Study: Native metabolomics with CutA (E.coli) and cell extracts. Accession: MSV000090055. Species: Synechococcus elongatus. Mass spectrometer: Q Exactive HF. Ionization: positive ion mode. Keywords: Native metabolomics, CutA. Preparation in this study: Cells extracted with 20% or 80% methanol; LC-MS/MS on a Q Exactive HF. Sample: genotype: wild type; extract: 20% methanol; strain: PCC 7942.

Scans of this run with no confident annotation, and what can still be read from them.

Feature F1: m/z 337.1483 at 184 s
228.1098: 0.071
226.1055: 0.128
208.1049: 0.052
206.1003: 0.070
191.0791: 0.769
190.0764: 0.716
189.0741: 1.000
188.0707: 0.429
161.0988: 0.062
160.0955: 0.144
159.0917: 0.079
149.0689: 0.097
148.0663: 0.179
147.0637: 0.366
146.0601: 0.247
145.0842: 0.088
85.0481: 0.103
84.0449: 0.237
Fragments with one fitting formula: 159.0917 C10H11N2+, 84.0449 C4H6NO+. No confident formula. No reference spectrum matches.

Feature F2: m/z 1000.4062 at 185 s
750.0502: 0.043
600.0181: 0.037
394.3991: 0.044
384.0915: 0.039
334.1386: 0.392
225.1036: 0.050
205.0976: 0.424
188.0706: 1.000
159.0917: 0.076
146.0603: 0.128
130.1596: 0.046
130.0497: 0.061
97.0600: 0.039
Fragments with one fitting formula: 159.0917 C10H11N2+, 130.0497 C5H8NO3+. No confident formula. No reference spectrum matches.

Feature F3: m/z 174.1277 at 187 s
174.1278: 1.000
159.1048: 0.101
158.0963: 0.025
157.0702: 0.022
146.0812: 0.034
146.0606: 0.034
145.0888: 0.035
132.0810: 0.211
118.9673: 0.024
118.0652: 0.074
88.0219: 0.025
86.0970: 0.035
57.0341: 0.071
Precursor loses C3H6 to 132.0810, C4H8 to 118.0652. Likely 2,2,4-Trimethyl-1,2-dihydroquinoline, CC1=CC(C)(C)Nc2ccccc21 (C12H15N, [M+H]+). Confidence 0.75.
Possible structures for C12H15N [M+H]+ (probability): 0.75 2,2,4-Trimethyl-1,2-dihydroquinoline, CC1=CC(C)(C)Nc2ccccc21 | 0.25 none of these

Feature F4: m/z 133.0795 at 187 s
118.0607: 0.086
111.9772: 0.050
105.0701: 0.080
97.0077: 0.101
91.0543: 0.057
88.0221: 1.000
Precursor loses C2H7N to 88.0221. Tentatively Tetramethylthiourea, CN(C)C(=S)N(C)C (C5H12N2S, [M+H]+). Class: Thioureas. Confidence 0.52.
Possible structures for C5H12N2S [M+H]+ (probability): 0.52 Tetramethylthiourea, CN(C)C(=S)N(C)C | 0.48 none of these

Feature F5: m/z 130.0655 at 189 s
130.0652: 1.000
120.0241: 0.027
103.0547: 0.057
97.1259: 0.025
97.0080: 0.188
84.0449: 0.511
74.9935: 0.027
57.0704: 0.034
Precursor loses HCN to 103.0547. Best ion formula, uncertain: C9H8N+.

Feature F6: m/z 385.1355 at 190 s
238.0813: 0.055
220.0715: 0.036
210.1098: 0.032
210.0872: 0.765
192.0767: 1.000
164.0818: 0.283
C15H21N4O8+; most likely C15H20N4O8 as [M+H]+. No structure assigned. Class: Carboxylic acids and derivatives. Confidence 0.82.

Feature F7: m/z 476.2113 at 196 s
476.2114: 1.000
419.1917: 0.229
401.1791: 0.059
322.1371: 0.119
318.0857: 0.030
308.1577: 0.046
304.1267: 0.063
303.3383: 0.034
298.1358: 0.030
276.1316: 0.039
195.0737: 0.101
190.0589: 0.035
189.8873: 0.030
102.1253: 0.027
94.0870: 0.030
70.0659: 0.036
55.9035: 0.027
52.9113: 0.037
Precursor loses C2H5NO2 to 401.1791. C20H31N5NaO7+; most likely C20H31N5O7 as [M+Na]+. No structure assigned. Class: Polypeptides. Confidence 0.88.

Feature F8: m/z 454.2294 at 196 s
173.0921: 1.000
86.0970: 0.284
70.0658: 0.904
Best ion formula, uncertain: C20H32N5O7+. Confidence 0.56.
